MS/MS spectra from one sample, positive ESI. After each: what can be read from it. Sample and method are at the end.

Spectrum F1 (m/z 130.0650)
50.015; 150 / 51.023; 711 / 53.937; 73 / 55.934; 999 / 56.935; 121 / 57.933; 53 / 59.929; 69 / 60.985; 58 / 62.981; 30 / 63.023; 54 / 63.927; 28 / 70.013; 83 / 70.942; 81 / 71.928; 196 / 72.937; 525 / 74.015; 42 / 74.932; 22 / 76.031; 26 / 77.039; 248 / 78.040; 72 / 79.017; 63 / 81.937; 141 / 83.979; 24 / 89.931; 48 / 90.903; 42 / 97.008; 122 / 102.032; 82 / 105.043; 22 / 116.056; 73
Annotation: Composition C9H8N+; not identified further. This ion alone may not settle the call. Much of the strong signal is not assigned to this ion. tR 4.8 min.

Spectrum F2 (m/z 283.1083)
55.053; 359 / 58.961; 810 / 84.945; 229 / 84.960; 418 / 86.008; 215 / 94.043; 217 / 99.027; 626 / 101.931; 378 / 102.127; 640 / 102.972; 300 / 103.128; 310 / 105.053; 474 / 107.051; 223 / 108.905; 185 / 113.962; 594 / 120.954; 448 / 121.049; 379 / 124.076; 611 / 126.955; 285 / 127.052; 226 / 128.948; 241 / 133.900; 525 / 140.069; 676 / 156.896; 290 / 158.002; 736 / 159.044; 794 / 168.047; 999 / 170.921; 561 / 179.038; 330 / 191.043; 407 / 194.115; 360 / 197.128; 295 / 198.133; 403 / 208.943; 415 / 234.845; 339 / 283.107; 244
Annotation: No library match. No confident formula. By mass alone: 124.076 C7H10NO+. tR 2.3 min.

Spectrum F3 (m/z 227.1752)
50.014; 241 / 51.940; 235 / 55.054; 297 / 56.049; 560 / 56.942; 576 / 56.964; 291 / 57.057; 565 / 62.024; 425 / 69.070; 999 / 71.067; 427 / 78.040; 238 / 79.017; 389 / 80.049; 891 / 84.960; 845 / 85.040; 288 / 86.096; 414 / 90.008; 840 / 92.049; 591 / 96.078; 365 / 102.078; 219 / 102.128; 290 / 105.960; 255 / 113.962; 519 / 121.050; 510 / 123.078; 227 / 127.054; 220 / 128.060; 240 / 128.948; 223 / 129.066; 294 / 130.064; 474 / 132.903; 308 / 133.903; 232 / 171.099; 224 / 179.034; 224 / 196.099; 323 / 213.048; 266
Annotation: Tentative composition C12H23N2O2+. Much of the strong signal is not assigned to this ion. tR 5.0 min.

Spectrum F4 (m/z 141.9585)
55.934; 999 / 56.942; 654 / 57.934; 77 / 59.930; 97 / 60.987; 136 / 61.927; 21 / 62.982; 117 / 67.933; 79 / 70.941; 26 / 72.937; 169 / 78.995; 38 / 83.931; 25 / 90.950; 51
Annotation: Reads as inorganic or metal-containing ion. tR 0.3 min.

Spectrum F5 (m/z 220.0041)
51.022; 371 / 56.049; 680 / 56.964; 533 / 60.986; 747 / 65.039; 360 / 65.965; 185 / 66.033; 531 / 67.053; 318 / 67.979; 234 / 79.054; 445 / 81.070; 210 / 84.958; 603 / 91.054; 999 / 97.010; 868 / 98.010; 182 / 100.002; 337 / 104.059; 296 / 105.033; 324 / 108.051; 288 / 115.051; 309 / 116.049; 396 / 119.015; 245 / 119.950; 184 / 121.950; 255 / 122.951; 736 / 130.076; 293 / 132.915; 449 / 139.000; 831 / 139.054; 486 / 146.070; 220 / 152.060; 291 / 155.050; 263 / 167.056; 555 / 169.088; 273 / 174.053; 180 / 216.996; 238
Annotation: Composition C8H7NNaO3S+; not identified further. This ion alone may not settle the call. Much of the strong signal is not assigned to this ion. tR 4.4 min.

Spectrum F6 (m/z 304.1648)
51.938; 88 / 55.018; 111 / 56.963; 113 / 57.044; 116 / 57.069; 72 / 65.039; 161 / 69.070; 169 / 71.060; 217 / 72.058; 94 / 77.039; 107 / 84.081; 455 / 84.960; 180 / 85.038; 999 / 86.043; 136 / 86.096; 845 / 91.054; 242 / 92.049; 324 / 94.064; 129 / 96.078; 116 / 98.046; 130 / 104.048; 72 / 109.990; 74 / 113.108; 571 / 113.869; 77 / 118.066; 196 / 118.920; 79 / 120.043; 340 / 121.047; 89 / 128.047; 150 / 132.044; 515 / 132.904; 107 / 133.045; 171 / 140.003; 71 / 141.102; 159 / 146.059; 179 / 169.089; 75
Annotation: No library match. No confident formula. By mass alone: 141.102 C7H13N2O+, 118.066 C8H8N+, 113.108 C6H13N2+, 91.054 C7H7+, 86.096 C5H12N+, 84.081 C5H10N+, 77.039 C6H5+, 71.060 C3H7N2+, 69.070 C5H9+, 65.039 C5H5+, 57.069 C4H9+, 57.044 C2H5N2+, 55.018 C3H3O+. Possible markers: 91.054 (benzyl or tropylium), 86.096 (leucine or isoleucine immonium), 84.081 (lysine or pipecolate immonium). tR 5.0 min.

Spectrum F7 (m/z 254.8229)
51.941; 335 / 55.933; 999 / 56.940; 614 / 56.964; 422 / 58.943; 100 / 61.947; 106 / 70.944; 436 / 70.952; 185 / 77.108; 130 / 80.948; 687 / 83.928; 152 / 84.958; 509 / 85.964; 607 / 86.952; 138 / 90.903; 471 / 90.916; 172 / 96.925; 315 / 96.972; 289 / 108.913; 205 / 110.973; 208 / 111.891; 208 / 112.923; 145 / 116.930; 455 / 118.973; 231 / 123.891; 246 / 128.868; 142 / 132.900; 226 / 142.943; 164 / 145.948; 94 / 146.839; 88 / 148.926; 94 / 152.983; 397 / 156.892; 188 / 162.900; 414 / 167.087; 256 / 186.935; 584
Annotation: Reads as inorganic or metal-containing ion. tR 0.4 min.

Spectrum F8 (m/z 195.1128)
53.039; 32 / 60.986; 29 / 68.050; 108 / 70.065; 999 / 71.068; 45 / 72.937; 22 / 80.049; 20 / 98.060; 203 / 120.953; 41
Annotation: Tentatively O=C1C2CCCN2C(=O)C2CCCN12 or a related isomer (C10H14N2O2, [M+H]+). tR 1.9 min.
Chance of each structure for C10H14N2O2 [M+H]+: O=C1C2CCCN2C(=O)C2CCCN12 (0.65); not listed (0.35)
Annotated peaks: 98.060 C5H8NO+ (loss of C5H7NO); 70.065 C4H8N+; 68.050 C4H6N+

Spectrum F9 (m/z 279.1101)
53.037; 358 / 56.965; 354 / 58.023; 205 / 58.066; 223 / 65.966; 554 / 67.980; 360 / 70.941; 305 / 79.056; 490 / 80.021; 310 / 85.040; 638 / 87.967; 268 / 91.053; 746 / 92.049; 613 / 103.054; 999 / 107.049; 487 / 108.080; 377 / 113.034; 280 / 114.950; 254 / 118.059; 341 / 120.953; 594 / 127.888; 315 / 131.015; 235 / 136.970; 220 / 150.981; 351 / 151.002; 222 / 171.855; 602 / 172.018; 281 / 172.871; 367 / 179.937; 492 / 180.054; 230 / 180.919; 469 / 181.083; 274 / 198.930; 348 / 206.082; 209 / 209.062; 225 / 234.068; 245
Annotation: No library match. No confident formula. By mass alone: 113.034 C4H5N2O2+, 108.080 C7H10N+, 107.049 C7H7O+, 103.054 C8H7+, 91.053 C7H7+, 85.040 C3H5N2O+, 58.066 C3H8N+. Possible markers: 91.053 (benzyl or tropylium). tR 5.3 min.

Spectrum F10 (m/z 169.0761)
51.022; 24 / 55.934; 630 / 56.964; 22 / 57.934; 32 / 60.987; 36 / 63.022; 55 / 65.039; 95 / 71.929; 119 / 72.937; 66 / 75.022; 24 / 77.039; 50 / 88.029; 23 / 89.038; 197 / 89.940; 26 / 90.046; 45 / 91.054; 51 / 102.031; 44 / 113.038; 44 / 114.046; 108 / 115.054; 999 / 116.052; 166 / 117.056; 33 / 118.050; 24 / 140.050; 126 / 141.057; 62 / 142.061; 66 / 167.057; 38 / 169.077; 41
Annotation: Tentatively Norharman, c1ccc2c(c1)[nH]c1cnccc12 or a related isomer (C11H8N2, [M+H]+). Class: Indoles and derivatives. tR 5.6 min.
Annotated peaks: 169.077 C11H9N2+ precursor; 140.050 C10H6N+ (loss of CH3N); 115.054 C9H7+ (loss of C2H2N2); 114.046 C9H6+•; 113.038 C9H5+ (loss of C2H4N2); 91.054 C7H7+ (loss of C4H2N2); 89.038 C7H5+ (loss of C4H4N2); 77.039 C6H5+ (loss of C5H4N2); 65.039 C5H5+; 63.022 C5H3+

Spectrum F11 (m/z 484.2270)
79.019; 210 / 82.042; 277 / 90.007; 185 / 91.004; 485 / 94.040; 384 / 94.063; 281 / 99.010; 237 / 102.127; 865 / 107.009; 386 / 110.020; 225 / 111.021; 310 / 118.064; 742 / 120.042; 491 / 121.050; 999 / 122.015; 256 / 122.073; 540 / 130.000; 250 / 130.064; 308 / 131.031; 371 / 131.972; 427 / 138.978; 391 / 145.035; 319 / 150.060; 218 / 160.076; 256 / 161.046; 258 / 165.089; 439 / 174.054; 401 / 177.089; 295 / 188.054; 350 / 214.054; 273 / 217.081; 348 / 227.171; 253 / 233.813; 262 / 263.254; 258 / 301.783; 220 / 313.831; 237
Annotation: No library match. No confident formula. By mass alone: 130.064 C9H8N+, 102.127 C6H16N+, 94.040 C4H4N3+. Possible markers: 130.064 (indole methylene). tR 6.6 min.

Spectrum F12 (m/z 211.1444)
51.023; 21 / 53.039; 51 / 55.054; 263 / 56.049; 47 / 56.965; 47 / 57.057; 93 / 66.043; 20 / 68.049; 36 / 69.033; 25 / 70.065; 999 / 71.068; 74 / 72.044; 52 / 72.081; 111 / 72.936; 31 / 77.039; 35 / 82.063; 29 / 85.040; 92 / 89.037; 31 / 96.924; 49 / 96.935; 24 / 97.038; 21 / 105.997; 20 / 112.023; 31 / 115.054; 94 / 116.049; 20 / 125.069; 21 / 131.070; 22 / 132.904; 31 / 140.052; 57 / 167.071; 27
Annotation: C11H19N2O2+; most likely C11H18N2O2 as [M+H]+. No structure assigned. tR 3.6 min.
Annotated peaks: 115.054 C9H7+ (loss of C2H12N2O2); 85.040 C3H5N2O+; 72.081 C4H10N+; 72.044 C3H6NO+; 70.065 C4H8N+; 56.049 C3H6N+; 55.054 C4H7+; 53.039 C4H5+

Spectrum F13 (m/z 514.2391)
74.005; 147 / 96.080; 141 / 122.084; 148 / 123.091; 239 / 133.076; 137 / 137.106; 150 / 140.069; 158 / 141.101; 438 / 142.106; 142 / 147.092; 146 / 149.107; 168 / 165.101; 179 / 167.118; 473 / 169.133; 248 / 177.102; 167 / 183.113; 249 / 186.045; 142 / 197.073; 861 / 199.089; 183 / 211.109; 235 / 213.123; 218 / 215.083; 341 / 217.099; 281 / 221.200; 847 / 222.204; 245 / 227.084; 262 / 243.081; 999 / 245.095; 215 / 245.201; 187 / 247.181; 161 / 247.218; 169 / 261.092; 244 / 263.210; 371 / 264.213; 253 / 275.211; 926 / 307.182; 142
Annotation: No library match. No confident formula. By mass alone: 169.133 C9H17N2O+, 167.118 C9H15N2O+, 149.107 C9H13N2+, 133.076 C8H9N2+, 123.091 C7H11N2+. tR 6.0 min.

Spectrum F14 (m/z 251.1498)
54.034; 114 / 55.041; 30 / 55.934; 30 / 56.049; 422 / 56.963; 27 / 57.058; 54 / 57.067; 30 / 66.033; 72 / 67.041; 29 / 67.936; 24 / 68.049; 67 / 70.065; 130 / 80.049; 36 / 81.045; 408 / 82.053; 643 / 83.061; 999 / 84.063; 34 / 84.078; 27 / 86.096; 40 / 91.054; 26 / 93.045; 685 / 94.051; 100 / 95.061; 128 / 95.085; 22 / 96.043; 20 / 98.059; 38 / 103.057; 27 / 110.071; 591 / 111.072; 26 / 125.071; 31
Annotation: Tentative composition C12H19N4O2+. tR 1.2 min.
Annotated peaks: 110.071 C5H8N3+; 95.061 C5H7N2+; 93.045 C5H5N2+; 83.061 C4H7N2+; 81.045 C4H5N2+; 70.065 C4H8N+; 68.049 C4H6N+; 66.033 C4H4N+; 56.049 C3H6N+; 54.034 C3H4N+

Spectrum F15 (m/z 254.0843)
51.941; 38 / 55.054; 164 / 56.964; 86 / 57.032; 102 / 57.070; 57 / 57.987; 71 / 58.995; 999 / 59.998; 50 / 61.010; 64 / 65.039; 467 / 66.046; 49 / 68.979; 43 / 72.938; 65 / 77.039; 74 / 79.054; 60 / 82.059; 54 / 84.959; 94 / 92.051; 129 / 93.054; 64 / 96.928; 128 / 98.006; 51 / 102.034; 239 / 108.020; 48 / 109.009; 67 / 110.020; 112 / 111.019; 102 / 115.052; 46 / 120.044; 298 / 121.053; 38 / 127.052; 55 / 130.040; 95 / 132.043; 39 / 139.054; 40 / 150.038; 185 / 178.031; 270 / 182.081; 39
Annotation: C12H16NO3S+; most likely C12H15NO3S as [M+H]+. No structure assigned. tR 5.7 min.
Annotated peaks: 178.031 C9H8NOS+ (loss of C3H8O2); 150.038 C8H8NS+; 120.044 C7H6NO+; 102.034 C7H4N+; 98.006 C4H4NS+; 79.054 C6H7+; 77.039 C6H5+; 68.979 C3HS+; 65.039 C5H5+; 61.010 C2H5S+; 58.995 C2H3S+; 57.070 C4H9+; 57.032 C3H5O+; 55.054 C4H7+

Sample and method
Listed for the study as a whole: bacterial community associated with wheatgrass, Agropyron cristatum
Instrument: Agilent iFunnel 6550 Q-ToF LC/MS System
Study design: Time-course study of the metabolic stability of control and wheatgrass-associated mixed microbial cultures.
Preparation in this study: Agilent Eclipse C18 column (1.8 um, 2.1x50 mm), water/acetonitrile gradient with 0.1% formic acid, 2-98% in 18 min, 0.4 mL/min; Agilent 6550 Q-ToF, positive mode MS/MS.
Material: mixed microbial culture
Project: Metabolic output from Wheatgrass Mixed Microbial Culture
